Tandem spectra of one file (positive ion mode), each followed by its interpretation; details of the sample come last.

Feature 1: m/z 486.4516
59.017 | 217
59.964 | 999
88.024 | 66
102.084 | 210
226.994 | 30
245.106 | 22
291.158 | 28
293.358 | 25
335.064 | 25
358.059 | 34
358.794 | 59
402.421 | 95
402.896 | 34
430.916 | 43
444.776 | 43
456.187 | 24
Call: Ion formula probably C29H60NO4+. This scan alone may not settle the call. Much of the strong signal is not assigned to this ion. Retention time: 44.9 min.

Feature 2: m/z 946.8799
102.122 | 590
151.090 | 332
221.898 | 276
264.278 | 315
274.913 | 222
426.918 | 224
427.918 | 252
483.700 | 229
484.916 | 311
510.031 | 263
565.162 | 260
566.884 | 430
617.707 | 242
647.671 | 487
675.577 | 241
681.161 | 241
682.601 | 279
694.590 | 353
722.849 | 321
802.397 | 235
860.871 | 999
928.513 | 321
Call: Ion formula probably C60H116NO6+. Much of the strong signal is not assigned to this ion. Retention time: 44.9 min.

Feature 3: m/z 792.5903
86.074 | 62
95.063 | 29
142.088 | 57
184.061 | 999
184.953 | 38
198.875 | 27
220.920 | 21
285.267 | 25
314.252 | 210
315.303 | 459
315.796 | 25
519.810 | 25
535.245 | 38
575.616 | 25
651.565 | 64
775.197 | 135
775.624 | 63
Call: Ion formula probably C46H83NO7P+. Retention time: 44.8 min.

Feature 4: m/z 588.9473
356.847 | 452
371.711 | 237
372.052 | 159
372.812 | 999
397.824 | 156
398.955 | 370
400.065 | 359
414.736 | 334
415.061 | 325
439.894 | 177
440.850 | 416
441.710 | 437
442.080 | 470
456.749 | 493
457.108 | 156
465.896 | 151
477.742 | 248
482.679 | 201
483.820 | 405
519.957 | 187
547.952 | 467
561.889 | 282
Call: Likely inorganic or metal-containing ion. Retention time: 44.8 min.

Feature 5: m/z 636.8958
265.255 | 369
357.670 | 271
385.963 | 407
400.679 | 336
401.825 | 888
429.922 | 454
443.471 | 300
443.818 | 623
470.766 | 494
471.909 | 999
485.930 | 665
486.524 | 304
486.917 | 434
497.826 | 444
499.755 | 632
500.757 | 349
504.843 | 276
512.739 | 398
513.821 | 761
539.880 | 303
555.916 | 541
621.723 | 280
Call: Likely inorganic or metal-containing ion. Retention time: 44.9 min.

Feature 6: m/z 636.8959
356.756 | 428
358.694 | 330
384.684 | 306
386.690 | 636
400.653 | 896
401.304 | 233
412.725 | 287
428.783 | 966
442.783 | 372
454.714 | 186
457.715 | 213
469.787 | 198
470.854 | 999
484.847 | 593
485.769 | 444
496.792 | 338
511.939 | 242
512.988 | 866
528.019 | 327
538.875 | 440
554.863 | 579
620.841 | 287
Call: Likely inorganic or metal-containing ion. Retention time: 44.8 min.

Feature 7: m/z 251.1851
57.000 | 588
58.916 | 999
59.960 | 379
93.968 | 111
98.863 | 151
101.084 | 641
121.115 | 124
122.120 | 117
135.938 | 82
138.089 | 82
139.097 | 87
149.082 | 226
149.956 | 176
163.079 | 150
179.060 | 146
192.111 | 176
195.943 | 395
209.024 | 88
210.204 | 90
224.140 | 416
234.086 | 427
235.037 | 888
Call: Neutral losses: C3H9N to 192.111. Retention time: 44.8 min.

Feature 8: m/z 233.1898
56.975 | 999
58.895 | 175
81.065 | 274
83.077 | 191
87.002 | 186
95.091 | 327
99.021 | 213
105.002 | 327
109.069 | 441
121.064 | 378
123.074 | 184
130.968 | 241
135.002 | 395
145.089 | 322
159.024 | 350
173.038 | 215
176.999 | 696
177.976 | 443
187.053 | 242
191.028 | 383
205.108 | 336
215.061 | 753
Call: Unknown. Retention time: 44.8 min.

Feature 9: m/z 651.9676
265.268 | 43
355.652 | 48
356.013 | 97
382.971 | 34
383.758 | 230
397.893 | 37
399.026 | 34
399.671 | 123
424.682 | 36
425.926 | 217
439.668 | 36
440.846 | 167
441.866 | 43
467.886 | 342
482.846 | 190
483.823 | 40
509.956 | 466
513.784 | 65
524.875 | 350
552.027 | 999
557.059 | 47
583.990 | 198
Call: Likely inorganic or metal-containing ion. Retention time: 44.8 min.

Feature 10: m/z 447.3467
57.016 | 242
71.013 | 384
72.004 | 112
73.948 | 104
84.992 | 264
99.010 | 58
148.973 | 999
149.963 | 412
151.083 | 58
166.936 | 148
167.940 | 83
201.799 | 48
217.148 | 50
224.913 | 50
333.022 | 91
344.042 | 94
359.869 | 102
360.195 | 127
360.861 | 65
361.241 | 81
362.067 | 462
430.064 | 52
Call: Ion formula probably C28H47O4+. Much of the strong signal is not assigned to this ion. Retention time: 44.8 min.

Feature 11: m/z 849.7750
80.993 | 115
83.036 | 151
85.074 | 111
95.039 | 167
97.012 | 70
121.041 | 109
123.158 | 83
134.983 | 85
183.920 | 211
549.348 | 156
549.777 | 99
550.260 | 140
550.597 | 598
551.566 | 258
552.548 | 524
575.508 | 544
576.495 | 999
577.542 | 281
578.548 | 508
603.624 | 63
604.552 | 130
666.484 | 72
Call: Ion formula probably C53H102NO6+. What was isolated is the M+1 isotope of that ion. Retention time: 44.8 min.

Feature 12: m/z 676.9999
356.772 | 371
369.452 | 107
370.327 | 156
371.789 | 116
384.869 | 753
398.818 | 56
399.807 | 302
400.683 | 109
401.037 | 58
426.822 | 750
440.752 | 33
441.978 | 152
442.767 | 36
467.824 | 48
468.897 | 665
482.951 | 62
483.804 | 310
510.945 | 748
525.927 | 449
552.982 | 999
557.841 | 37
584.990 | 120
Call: Likely inorganic or metal-containing ion. Retention time: 44.9 min.

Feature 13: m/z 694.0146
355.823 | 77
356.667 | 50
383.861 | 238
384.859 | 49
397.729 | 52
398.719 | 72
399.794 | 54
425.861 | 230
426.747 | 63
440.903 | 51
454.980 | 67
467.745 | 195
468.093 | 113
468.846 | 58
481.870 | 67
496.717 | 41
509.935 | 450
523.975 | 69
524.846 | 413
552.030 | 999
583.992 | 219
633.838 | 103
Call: Likely inorganic or metal-containing ion. Retention time: 44.9 min.

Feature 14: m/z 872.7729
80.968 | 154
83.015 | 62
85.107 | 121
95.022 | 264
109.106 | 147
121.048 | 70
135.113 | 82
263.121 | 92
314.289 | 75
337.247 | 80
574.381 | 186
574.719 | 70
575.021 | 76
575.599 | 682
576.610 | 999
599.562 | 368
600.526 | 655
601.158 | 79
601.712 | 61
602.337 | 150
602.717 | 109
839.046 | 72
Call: Ion formula probably C55H102NO6+. This scan alone may not settle the call. Retention time: 44.8 min.

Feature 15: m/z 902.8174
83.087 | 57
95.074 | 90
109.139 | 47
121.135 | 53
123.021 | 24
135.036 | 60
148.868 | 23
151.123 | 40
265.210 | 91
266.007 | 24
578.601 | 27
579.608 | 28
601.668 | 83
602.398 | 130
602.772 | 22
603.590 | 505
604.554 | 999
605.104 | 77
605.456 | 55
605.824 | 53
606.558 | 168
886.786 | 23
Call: Ion formula probably C57H108NO6+. Retention time: 44.8 min.

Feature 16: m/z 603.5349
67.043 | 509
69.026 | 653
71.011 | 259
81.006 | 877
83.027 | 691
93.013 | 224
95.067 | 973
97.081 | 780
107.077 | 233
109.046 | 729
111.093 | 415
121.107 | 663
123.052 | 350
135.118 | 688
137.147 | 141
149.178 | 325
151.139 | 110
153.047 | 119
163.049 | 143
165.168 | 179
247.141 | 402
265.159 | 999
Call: Ion formula probably C39H71O4+. Retention time: 44.9 min.

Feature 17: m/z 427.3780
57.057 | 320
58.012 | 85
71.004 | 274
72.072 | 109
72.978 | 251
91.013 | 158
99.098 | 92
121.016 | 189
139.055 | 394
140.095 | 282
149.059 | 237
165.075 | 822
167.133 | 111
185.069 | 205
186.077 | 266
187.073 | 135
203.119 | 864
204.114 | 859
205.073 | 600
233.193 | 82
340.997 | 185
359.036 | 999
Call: The ion is C26H51O4+. This scan alone may not settle the call. Much of the strong signal is not assigned to this ion. Retention time: 44.8 min.

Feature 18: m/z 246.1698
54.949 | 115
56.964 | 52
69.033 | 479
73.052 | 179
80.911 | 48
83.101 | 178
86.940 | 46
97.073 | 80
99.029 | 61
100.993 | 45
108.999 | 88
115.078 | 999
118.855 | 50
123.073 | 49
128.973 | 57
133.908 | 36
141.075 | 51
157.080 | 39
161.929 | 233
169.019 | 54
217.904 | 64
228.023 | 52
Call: Ion formula probably C12H24NO4+. Much of the strong signal is not assigned to this ion. Retention time: 44.8 min.

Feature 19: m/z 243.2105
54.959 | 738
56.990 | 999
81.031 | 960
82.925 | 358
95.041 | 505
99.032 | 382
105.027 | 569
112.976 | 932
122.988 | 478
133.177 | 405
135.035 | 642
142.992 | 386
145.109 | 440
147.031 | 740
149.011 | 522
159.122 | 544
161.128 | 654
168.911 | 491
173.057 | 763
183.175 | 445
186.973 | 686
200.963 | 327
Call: Unknown. Retention time: 44.8 min.

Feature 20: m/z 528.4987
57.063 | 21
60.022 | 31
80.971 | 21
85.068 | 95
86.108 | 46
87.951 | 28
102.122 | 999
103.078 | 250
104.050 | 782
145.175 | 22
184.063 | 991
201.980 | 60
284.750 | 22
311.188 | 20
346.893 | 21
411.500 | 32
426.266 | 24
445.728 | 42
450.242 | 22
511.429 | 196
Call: Ion formula probably C32H66NO4+. Much of the strong signal is not assigned to this ion. Retention time: 44.9 min.

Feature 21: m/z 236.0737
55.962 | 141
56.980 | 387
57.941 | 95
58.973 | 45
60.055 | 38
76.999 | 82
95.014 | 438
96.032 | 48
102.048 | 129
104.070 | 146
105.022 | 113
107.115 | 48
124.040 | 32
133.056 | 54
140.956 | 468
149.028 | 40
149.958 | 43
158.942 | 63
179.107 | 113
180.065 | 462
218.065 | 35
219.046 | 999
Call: Neutral losses: NH3 to 219.046. Retention time: 44.9 min.

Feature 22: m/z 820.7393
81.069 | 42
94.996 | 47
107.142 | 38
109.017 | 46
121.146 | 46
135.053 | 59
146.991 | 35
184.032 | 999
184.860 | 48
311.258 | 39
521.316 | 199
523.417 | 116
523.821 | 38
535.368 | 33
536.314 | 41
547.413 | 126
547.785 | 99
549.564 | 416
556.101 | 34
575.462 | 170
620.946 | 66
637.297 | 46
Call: Ion formula probably C51H98NO6+. Retention time: 44.8 min.

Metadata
Organism: Homo sapiens
Acquired on: Orbitrap Eclipse
Method: MS/MS in quadrupole linear ion trap
Material: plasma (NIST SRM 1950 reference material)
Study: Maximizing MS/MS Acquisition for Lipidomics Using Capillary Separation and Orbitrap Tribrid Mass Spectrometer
